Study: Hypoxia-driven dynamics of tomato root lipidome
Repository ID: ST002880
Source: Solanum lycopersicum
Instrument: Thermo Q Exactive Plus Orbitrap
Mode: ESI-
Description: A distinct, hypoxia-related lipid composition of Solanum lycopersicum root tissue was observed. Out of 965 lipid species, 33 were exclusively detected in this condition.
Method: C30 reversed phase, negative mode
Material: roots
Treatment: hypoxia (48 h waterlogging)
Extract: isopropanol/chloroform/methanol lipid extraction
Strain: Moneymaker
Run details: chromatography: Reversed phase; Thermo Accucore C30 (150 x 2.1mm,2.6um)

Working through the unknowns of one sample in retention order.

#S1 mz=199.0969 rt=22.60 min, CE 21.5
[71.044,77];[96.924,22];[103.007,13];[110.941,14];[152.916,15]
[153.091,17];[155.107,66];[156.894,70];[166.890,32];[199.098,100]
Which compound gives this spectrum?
Mass differences fit CO2 to 155.107. The spectrum may be mixed.

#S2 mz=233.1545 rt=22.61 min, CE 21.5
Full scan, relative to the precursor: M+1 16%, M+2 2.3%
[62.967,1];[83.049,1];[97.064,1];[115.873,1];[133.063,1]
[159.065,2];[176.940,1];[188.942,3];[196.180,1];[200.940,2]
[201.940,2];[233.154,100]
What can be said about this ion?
Likely inorganic or metal-containing ion. A better scan would help confirm this.

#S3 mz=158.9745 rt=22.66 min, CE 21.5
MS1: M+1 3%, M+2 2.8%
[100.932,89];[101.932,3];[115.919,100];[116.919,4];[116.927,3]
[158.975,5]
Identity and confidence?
Likely inorganic or metal-containing ion.

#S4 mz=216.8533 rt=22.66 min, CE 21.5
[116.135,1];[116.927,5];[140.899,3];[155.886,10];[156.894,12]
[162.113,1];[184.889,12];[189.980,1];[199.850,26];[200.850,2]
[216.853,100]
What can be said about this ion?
Likely inorganic or metal-containing ion.

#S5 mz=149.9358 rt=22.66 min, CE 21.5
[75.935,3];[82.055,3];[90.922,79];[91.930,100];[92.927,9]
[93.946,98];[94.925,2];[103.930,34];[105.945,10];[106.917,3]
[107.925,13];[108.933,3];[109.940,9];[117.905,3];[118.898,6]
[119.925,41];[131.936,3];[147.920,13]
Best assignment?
Likely inorganic or metal-containing ion.

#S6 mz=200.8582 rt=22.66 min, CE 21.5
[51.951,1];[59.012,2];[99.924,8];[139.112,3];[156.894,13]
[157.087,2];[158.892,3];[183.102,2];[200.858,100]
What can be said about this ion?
Likely inorganic or metal-containing ion.

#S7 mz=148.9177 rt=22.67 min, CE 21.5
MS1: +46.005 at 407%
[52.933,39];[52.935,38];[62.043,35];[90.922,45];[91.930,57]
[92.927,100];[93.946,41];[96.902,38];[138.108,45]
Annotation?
Likely inorganic or metal-containing ion.

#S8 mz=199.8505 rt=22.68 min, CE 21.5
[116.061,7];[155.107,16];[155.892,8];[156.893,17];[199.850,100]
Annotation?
Likely inorganic or metal-containing ion. A better scan would help confirm this.

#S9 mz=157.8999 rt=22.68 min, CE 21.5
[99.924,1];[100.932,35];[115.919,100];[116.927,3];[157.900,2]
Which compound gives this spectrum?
Likely inorganic or metal-containing ion.

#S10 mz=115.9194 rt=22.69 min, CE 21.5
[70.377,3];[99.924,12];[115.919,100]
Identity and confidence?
Likely inorganic or metal-containing ion. A better scan would help confirm this.

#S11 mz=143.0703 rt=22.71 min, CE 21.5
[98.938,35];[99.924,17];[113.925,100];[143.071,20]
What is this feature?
Likely inorganic or metal-containing ion. The spectrum may be mixed.

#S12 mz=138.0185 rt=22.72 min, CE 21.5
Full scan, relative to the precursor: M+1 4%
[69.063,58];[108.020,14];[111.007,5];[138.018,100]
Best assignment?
Likely inorganic or metal-containing ion. A better scan would help confirm this.

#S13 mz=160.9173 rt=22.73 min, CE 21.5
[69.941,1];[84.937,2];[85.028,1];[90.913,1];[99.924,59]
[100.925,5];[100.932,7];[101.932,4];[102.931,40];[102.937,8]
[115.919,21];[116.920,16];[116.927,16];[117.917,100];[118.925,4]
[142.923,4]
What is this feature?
Likely inorganic or metal-containing ion. The spectrum may be mixed.

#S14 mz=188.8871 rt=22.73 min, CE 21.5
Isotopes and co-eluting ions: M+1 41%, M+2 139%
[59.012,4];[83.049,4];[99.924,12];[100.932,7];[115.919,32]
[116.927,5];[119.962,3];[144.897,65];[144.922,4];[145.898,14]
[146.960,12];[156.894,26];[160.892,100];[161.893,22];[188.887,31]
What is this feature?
Likely inorganic or metal-containing ion.

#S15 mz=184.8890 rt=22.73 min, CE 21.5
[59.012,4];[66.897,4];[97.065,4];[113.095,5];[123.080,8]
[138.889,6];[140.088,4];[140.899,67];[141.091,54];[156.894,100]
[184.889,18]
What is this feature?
Mass differences fit CO to 156.894, CO2 to 140.899. The spectrum may be mixed.
